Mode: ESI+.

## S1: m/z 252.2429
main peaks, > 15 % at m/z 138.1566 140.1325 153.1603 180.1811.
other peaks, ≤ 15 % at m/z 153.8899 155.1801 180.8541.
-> Composition C15H30N3+; not identified further. This scan alone may not settle the call. Much of the strong signal is not assigned to this ion. Retention time: 1528 s.

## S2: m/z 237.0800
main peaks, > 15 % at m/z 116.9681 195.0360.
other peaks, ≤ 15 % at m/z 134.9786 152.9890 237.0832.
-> Probably not a sample metabolite as such: calcium adduct ion, CaC8H21O3S+. Confidence 0.93. Retention time: 1528 s.

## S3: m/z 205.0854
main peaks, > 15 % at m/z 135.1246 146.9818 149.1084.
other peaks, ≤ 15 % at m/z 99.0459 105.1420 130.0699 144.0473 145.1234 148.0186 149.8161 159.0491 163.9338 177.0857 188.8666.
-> Composition C12H13O3+; not identified further. This scan alone may not settle the call. Much of the strong signal is not assigned to this ion. Retention time: 1529 s.

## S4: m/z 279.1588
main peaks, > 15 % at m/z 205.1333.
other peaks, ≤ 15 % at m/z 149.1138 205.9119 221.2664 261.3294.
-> Composition C16H23O4+; not identified further. This scan alone may not settle the call. Much of the strong signal is not assigned to this ion. Retention time: 1532 s.

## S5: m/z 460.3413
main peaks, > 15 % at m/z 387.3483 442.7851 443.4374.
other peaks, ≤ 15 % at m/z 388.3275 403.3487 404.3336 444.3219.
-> Composition C28H46NO4+; not identified further. This scan alone may not settle the call. Much of the strong signal is not assigned to this ion. Retention time: 1540 s.

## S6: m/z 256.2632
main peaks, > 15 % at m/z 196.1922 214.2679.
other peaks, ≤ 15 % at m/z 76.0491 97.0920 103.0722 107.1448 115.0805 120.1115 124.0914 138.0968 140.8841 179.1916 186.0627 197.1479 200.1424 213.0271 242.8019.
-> Best ion formula, uncertain: C16H34NO+. This scan alone may not settle the call. Much of the strong signal is not assigned to this ion. Retention time: 1544 s.

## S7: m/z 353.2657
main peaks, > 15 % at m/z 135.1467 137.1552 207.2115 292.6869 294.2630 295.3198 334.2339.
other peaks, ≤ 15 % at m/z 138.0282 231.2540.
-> Best ion formula, uncertain: C19H38NaO4+. Another ion of the same compound would help confirm this. Much of the strong signal is not assigned to this ion. Retention time: 1549 s.

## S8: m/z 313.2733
main peaks, > 15 % at m/z 313.2734 [precursor].
other peaks, ≤ 15 % at m/z 95.0855 [C7H11+] 97.1012 [C7H13+] 103.0753 [C5H11O2+] 109.1011 [C8H13+] 111.1166 [C8H15+] 117.0908 [C6H13O2+] 123.1168 [C9H15+] 125.1325 [C9H17+] 137.1322 [C10H17+] 151.1481 [C11H19+] 165.1634 [C12H21+] 221.2262 [C16H29+ loss of C3H8O3] 239.2366 [C16H31O+ loss of C3H6O2] 257.2470 [C16H33O2+ loss of C3H4O] 268.2711.
-> Probably MG 16:0, C19H38O4, as [M+H-H2O]+. Confidence 0.74. Retention time: 1550 s.

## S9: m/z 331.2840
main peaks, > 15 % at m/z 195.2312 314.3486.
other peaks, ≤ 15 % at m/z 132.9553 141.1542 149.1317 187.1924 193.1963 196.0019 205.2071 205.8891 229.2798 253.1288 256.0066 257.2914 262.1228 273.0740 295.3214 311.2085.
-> Best ion formula, uncertain: C19H39O4+. This scan alone may not settle the call. Much of the strong signal is not assigned to this ion. Retention time: 1551 s.

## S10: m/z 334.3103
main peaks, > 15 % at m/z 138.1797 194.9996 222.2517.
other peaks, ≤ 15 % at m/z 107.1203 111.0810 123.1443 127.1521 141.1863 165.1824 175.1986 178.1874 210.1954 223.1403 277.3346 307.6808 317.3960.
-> Composition C22H40NO+; not identified further. This scan alone may not settle the call. Much of the strong signal is not assigned to this ion. Retention time: 1554 s.

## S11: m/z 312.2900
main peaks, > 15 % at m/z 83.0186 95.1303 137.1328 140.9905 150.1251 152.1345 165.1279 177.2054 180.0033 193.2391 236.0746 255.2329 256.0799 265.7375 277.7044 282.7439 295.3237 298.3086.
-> Composition C19H38NO2+; not identified further. This scan alone may not settle the call. Much of the strong signal is not assigned to this ion. Retention time: 1556 s.

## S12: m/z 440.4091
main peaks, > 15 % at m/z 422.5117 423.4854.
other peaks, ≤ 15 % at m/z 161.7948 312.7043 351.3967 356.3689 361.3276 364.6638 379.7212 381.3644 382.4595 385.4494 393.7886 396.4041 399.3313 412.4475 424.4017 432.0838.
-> Best ion formula, uncertain: C27H54NO3+. This scan alone may not settle the call. Much of the strong signal is not assigned to this ion. Retention time: 1568 s.

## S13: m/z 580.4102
main peaks, > 15 % at m/z 376.2598 [C21H34N3O3+] 440.2911 [C26H38N3O3+] 496.3530 [C30H46N3O3+ loss of C5H8O] 524.3483 [C31H46N3O4+ loss of C4H8] 580.4109 [precursor].
other peaks, ≤ 15 % at m/z 106.0500 149.0961 291.1941 292.2022 301.2115 [C15H29N2O4+] 302.2143 356.2333 375.2518 [C23H35O4+] 395.3515 412.2961 [C25H38N3O2+] 478.3422 562.4002.
-> Best ion formula, uncertain: C35H54N3O4+. Confidence 0.61. Retention time: 1575 s.

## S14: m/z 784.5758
main peaks, > 15 % at m/z 171.1380 [C10H19O2+] 227.2005 [C14H27O2+].
other peaks, ≤ 15 % at m/z 133.0860 184.0733 [C9H12O4+•] 199.1692 207.9980 215.1643.
-> Likely CCCCCCCCCCCC(=O)OCCOCCOCCOCCOCCOCCOCCOCCOCCOCCOC(=O)CCCCCCC or a close isomer (C40H78O13, [M+NH4]+). Confidence 0.72. Retention time: 1576 s.
Candidates for C40H78O13 [M+NH4]+, with the chance of each: CCCCCCCCCCCC(=O)OCCOCCOCCOCCOCCOCCOCCOCCOCCOCCOC(=O)CCCCCCC, p=0.72 | CCCCCCCCCCCC(=O)OCCOCCOCCOCCOCCOCCOCCOCCOCCOCCOC(=O)C(CC)CCCC, p=0.05 | none of these, p=0.23

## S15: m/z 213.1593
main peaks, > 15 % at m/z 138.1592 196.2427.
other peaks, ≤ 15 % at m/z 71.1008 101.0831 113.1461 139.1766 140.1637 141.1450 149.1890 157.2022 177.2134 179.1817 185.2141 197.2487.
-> Best ion formula, uncertain: C11H21N2O2+. Much of the strong signal is not assigned to this ion. Retention time: 1580 s.

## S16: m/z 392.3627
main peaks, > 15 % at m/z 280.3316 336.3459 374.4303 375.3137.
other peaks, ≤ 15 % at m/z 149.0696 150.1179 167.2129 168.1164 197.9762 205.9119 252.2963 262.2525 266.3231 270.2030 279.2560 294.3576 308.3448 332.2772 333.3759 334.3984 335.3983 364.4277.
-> Best ion formula, uncertain: C24H46N3O+. This scan alone may not settle the call. Much of the strong signal is not assigned to this ion. Retention time: 1583 s.

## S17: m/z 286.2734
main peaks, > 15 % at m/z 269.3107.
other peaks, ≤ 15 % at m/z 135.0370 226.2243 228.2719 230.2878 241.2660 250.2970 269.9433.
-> Composition C17H36NO2+; not identified further. Much of the strong signal is not assigned to this ion. Retention time: 1585 s.

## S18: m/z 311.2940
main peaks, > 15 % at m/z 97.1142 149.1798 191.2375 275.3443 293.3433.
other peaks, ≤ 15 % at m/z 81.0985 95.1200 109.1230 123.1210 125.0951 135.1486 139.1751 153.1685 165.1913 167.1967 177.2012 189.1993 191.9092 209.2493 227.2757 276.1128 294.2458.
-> Composition C20H39O2+; not identified further. This scan alone may not settle the call. Much of the strong signal is not assigned to this ion. Retention time: 1586 s.

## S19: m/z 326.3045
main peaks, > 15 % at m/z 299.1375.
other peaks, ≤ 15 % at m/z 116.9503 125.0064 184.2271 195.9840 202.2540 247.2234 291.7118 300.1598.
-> Composition C20H40NO2+; not identified further. Much of the strong signal is not assigned to this ion. Retention time: 1588 s.

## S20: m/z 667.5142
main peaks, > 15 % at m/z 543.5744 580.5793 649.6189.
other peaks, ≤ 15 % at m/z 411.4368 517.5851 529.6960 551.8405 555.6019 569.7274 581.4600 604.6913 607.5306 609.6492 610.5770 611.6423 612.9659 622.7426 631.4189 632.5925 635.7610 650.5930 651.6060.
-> Likely inorganic or metal-containing ion. Confidence 0.65. Retention time: 1592 s.

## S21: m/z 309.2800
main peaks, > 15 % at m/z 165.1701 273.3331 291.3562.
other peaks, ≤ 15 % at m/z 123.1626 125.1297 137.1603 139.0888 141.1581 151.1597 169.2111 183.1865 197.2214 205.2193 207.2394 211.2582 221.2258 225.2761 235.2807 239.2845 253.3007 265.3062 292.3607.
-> Composition C20H37O2+; not identified further. This scan alone may not settle the call. Much of the strong signal is not assigned to this ion. Retention time: 1593 s.

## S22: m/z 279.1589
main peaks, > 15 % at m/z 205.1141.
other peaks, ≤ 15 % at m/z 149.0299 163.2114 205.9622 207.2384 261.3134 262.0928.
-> Composition C16H23O4+; not identified further. This scan alone may not settle the call. Much of the strong signal is not assigned to this ion. Retention time: 1595 s.

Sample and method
Organism: Homo sapiens
Mass spectrometer: LTQ Orbitrap Velos
Sample: material: primary human airway epithelial cells; time: 0 h; treatment: mock infection; method: lipidomics LC-MS/MS positive mode, HSS T3 column, LTQ Orbitrap Velos
Study: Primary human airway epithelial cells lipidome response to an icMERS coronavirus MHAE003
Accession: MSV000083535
